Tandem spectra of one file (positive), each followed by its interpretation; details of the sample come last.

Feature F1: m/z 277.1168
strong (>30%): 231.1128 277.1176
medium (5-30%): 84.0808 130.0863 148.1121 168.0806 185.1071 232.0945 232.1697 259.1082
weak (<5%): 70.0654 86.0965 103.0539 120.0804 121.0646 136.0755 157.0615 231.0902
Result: Precursor loses CH3NO to 232.0945. By mass alone: 148.1121 C10H14N+, 136.0755 C8H10NO+, 130.0863 C6H12NO2+, 121.0646 C8H9O+, 120.0804 C8H10N+, 103.0539 C8H7+, 86.0965 C5H12N+, 84.0808 C5H10N+, 70.0654 C4H8N+. Commonly read as 84.0808 (lysine or pipecolate immonium), though other structures fit. No confident formula. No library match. RT = 39 s

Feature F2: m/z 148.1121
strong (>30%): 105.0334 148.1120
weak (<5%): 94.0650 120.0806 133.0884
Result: Ion formula C10H14N+; adduct and structure open. May be an in-source fragment. RT = 37 s

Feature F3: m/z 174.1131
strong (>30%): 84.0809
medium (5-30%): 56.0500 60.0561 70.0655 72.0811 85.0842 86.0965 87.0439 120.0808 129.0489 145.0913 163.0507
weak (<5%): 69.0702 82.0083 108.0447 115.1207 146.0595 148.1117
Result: By mass alone: 87.0439 C4H7O2+, 86.0965 C5H12N+, 84.0809 C5H10N+, 72.0811 C4H10N+, 70.0655 C4H8N+, 56.0500 C3H6N+. Commonly read as 84.0809 (lysine or pipecolate immonium), though other structures fit. No confident formula. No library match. RT = 49 s

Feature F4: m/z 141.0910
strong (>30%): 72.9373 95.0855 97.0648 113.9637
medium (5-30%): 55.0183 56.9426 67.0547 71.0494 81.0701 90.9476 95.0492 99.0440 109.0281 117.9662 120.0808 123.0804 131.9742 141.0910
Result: Precursor loses H2O to 123.0804, CH2O2 to 95.0855, C2H6O to 95.0492, C2H4O2 to 81.0701. By mass alone: 123.0804 C8H11O+, 99.0440 C5H7O2+, 97.0648 C6H9O+, 95.0855 C7H11+, 95.0492 C6H7O+, 81.0701 C6H9+, 71.0494 C4H7O+, 67.0547 C5H7+, 55.0183 C3H3O+. No confident formula. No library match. RT = 40 s

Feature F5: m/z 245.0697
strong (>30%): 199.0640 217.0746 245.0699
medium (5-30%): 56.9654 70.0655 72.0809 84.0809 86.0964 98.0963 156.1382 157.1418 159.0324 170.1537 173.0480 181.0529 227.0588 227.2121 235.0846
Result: Likely metal adduct ion. This scan alone may not settle the call. RT = 48 s

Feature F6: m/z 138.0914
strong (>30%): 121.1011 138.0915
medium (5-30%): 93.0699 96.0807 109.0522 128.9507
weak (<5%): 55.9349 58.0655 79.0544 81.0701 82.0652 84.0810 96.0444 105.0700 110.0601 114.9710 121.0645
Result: Ion formula C8H12NO+; adduct and structure open. RT = 35 s

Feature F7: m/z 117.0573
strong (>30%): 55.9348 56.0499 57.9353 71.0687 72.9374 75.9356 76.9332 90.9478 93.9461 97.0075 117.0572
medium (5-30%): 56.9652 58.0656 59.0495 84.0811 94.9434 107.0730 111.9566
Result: By mass alone: 56.0499 C3H6N+. No confident formula. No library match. RT = 51 s

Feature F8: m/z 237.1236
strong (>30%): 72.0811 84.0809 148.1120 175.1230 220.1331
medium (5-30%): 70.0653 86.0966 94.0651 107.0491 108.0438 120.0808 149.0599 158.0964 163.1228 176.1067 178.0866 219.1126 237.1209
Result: Ion formula C12H17N2O3+; adduct and structure open. RT = 36 s.
Ranked candidates for C12H18N2O4 [M+H-H2O]+: 0.25 pyrraline, NC(CCCCn1c(C=O)ccc1CO)C(=O)O; 0.75 other
Assigned peaks: 70.0653 C4H8N+; 72.0811 C4H10N+; 84.0809 C5H10N+; 86.0966 C5H12N+; 94.0651 C6H8N+; 107.0491 C7H7O+; 108.0438 C6H6NO+; 120.0808 C8H10N+; 148.1120 C10H14N+ (loss of C2H3NO3); 149.0599 C9H9O2+ (loss of C3H8N2O); 158.0964 C11H12N+ (loss of CH5NO3); 163.1228 C10H15N2+ (loss of C2H2O3); 175.1230 C11H15N2+ (loss of CH2O3); 176.1067 C11H14NO+ (loss of CH3NO2); 178.0866 C10H12NO2+ (loss of C2H5NO); 219.1126 C12H15N2O2+ (loss of H2O); 237.1209 C12H17N2O3+ (precursor)

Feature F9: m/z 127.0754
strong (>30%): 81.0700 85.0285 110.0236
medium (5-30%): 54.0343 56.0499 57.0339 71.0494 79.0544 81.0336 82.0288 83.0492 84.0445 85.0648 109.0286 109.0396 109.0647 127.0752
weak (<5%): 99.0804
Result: Ion formula C7H11O2+; adduct and structure open. RT = 36 s

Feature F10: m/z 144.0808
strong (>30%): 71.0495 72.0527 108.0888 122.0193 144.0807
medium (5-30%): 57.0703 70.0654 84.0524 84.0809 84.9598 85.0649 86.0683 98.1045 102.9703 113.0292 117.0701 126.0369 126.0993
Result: Best ion formula, uncertain: C10H10N+. This scan alone may not settle the call. Some main peaks are unassigned, so the spectrum may be mixed. RT = 50 s

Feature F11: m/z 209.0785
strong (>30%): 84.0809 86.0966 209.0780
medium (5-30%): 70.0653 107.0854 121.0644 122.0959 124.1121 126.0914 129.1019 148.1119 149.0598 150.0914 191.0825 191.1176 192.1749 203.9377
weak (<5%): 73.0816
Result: By mass alone: 129.1019 C6H13N2O+, 121.0644 C8H9O+, 107.0854 C8H11+, 70.0653 C4H8N+. Commonly read as 70.0653 (proline immonium), though other structures fit. No confident formula. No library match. RT = 40 s

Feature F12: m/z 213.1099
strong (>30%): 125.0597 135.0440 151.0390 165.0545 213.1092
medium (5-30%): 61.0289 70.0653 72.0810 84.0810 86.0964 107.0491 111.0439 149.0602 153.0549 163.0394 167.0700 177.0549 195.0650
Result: By mass alone: 153.0549 C8H9O3+, 84.0810 C5H10N+, 72.0810 C4H10N+, 70.0653 C4H8N+, 61.0289 C2H5O2+. Commonly read as 84.0810 (lysine or pipecolate immonium), 70.0653 (proline immonium), though other structures fit. No confident formula. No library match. RT = 55 s

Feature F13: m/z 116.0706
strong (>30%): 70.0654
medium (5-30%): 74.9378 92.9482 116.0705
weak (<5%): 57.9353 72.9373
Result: Likely Proline, O=C(O)C1CCCN1 (C5H9NO2, [M+H]+). Class: Carboxylic acids and derivatives. RT = 49 s.
Ranked candidates for C5H9NO2 [M+H]+: 0.80 Proline, O=C(O)C1CCCN1; 0.20 other
Assigned peaks: 70.0654 C4H8N+ pyrrolinium (proline/pyrrolidine immonium); 116.0705 C5H10NO2+ (precursor)

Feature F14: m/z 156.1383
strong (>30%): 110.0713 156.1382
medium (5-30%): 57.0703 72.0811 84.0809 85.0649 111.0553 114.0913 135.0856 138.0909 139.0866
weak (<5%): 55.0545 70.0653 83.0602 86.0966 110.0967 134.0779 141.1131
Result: Ion formula C9H18NO+; adduct and structure open. RT = 42 s

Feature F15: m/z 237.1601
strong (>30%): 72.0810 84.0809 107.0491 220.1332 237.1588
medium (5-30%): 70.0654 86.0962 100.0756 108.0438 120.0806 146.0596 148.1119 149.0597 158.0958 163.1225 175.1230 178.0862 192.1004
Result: Tentatively N-(4-aminobutyl)-3-(4-hydroxyphenyl)propanimidic acid, NCCCCNC(=O)CCc1ccc(O)cc1 or a related isomer (C13H20N2O2, [M+H]+). RT = 34 s.
Ranked candidates for C13H20N2O2 [M+H]+: 0.35 N-(4-aminobutyl)-3-(4-hydroxyphenyl)propanimidic acid, NCCCCNC(=O)CCc1ccc(O)cc1; 0.04 N-(4-aminobutyl)-3-(2-hydroxyphenyl)propanamide, NCCCCNC(=O)CCc1ccccc1O; 0.61 other
Assigned peaks: 70.0654 C4H8N+; 72.0810 C4H10N+; 84.0809 C5H10N+; 86.0962 C5H12N+; 100.0756 C5H10NO+; 107.0491 C7H7O+; 108.0438 C6H6NO+; 120.0806 C8H10N+; 148.1119 C10H14N+ (loss of C3H7NO2); 149.0597 C9H9O2+ (loss of C4H12N2); 158.0958 C11H12N+ (loss of C2H9NO2); 163.1225 C10H15N2+ (loss of C3H6O2); 175.1230 C11H15N2+ (loss of C2H6O2); 178.0862 C10H12NO2+ (loss of C3H9N); 220.1332 C13H18NO2+ (loss of NH3); 237.1588 C13H21N2O2+ (precursor)

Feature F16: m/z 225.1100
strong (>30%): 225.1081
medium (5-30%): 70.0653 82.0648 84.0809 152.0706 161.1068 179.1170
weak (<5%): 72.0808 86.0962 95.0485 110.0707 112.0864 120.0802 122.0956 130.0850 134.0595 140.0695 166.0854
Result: By mass alone: 161.1068 C10H13N2+, 152.0706 C8H10NO2+, 112.0864 C5H10N3+, 86.0962 C5H12N+, 84.0809 C5H10N+, 82.0648 C5H8N+, 72.0808 C4H10N+, 70.0653 C4H8N+. Commonly read as 86.0962 (leucine or isoleucine immonium), 84.0809 (lysine or pipecolate immonium), 70.0653 (proline immonium), though other structures fit. Candidate ion formulas, none certain: C8H13N6O2+, score 0.33. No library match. RT = 37 s

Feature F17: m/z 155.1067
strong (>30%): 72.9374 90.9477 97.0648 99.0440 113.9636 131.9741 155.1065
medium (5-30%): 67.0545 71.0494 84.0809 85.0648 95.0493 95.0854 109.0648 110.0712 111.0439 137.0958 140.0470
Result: Likely formula C9H14O2 ([M+H]+, ion C9H15O2+). RT = 42 s

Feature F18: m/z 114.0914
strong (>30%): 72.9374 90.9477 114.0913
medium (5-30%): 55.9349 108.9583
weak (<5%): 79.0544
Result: Best ion formula, uncertain: C6H12NO+. Some main peaks are unassigned, so the spectrum may be mixed. RT = 54 s

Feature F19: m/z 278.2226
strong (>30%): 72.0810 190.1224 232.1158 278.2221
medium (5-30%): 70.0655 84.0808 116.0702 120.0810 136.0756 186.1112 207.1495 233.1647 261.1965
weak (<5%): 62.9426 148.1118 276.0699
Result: Likely formula C16H27N3O ([M+H]+, ion C16H28N3O+). RT = 43 s.
Ranked candidates for C16H27N3O [M+H]+: 0.14 NCCCCNCCCNC(=O)CCc1ccccc1 (in silico); 0.05 CCc1ccc(C(=O)NCCCNCCCCN)cc1 (in silico); 0.03 NCCCNCCCCNC(=O)CCc1ccccc1 (in silico); 0.78 other
Assigned peaks: 70.0655 C4H8N+; 72.0810 C4H10N+; 84.0808 C5H10N+; 120.0810 C8H10N+; 136.0756 C8H10NO+; 190.1224 C12H16NO+ (loss of C4H12N2); 207.1495 C12H19N2O+ (loss of C4H9N); 233.1647 C14H21N2O+ (loss of C2H7N); 261.1965 C16H25N2O+ (loss of NH3); 278.2221 C16H28N3O+ (precursor)

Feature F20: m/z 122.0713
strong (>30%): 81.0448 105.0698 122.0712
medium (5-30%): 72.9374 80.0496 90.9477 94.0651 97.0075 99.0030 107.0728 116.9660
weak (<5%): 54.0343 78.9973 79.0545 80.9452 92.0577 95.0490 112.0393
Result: Ion formula C6H8N3+; adduct and structure open. This scan alone may not settle the call. RT = 43 s

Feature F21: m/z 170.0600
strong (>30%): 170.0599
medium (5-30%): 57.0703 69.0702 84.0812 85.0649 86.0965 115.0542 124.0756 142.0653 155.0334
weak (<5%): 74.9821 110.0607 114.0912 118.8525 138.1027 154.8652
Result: Ion formula C11H8NO+; adduct and structure open. This scan alone may not settle the call. RT = 53 s

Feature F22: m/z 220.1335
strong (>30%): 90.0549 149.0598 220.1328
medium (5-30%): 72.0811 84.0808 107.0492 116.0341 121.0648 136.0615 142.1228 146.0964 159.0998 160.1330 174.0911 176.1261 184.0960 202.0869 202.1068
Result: Best ion formula, uncertain: C13H18NO2+. RT = 43 s.
Assigned peaks: 72.0811 C4H10N+; 84.0808 C5H10N+; 90.0549 C3H8NO2+; 107.0492 C7H7O+; 121.0648 C8H9O+ (loss of C5H9NO); 146.0964 C10H12N+ (loss of C3H6O2); 149.0598 C9H9O2+ (loss of C4H9N); 174.0911 C11H12NO+ (loss of C2H6O); 220.1328 C13H18NO2+ (precursor)

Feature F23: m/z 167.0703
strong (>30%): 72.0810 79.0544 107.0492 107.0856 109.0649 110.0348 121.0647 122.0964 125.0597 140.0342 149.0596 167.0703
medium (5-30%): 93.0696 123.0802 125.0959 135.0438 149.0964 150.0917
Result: Precursor loses H2O to 149.0596, C2H2O to 125.0597, CH2O2 to 121.0647, C2H4O2 to 107.0492. By mass alone: 125.0597 C7H9O2+, 123.0802 C8H11O+, 121.0647 C8H9O+, 110.0348 C4H4N3O+, 109.0649 C7H9O+, 107.0856 C8H11+, 107.0492 C7H7O+, 93.0696 C7H9+, 79.0544 C6H7+. No confident formula. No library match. RT = 53 s

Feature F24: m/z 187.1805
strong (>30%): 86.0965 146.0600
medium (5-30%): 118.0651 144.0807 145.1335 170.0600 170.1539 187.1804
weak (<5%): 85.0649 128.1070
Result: Likely formula C10H22N2O ([M+H]+, ion C10H23N2O+). Some main peaks are unassigned, so the spectrum may be mixed. RT = 52 s

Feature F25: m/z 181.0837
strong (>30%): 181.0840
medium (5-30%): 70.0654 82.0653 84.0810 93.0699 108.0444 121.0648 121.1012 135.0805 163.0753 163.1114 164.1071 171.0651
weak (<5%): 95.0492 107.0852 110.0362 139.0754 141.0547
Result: By mass alone: 139.0754 C8H11O2+, 108.0444 C6H6NO+, 107.0852 C8H11+, 70.0654 C4H8N+. Commonly read as 70.0654 (proline immonium), though other structures fit. No confident formula. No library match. RT = 54 s

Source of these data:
Source given for the study: environmental samples
Instrument: Q Exactive
Preparation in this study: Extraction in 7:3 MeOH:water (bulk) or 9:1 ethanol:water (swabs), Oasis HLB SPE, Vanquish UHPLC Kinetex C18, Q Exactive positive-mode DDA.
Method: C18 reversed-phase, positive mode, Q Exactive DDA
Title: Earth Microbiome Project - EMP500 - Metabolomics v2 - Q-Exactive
